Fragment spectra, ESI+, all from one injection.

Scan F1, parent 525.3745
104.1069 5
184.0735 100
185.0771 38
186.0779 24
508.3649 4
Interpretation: The ion is C26H55NO7P+. The selected precursor is its M+1 isotope peak. Estimated probability 0.98. Elutes at 521 s.

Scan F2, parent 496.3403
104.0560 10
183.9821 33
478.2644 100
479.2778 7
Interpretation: The ion is C24H51NO7P+. This scan alone may not settle the call. Much of the strong signal is not assigned to this ion. Elutes at 525 s.

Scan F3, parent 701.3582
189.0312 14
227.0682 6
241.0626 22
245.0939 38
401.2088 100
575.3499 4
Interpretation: Tentative composition C35H59O10P2+. Estimated probability 0.75. Elutes at 525 s.
Assigned peaks: 189.0312 = C7H10O4P+; 227.0682 = C7H16O6P+; 241.0626 = C11H14O4P+; 245.0939 = C11H18O4P+; 401.2088 = C20H34O6P+; 575.3499 = C33H52O6P+

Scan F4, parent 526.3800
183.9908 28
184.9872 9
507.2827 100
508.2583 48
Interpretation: Tentative composition C26H55NO7P+. The selected precursor is its M+2 isotope peak. Elutes at 542 s.

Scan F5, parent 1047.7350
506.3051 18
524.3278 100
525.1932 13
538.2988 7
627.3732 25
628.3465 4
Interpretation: Tentative composition C52H109N2O14P2+. This scan alone may not settle the call. Much of the strong signal is not assigned to this ion. Elutes at 542 s.

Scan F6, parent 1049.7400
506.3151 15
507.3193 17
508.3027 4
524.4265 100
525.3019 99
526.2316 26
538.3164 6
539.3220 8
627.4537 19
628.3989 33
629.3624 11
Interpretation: The ion is C52H109N2O14P2+. The selected precursor is its M+2 isotope peak. Elutes at 544 s.

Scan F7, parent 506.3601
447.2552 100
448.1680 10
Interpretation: Tentative composition C26H53NO6P+. Elutes at 544 s.

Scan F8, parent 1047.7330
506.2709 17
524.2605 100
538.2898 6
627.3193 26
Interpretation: Tentative composition C52H109N2O14P2+. This scan alone may not settle the call. Much of the strong signal is not assigned to this ion. Elutes at 551 s.

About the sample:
Organism or sample type: Homo sapiens
Instrument: LTQ Velos ETD
Material: blood plasma
Clinical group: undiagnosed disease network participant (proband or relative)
Method: LC-MS/MS lipidomics positive mode
Study: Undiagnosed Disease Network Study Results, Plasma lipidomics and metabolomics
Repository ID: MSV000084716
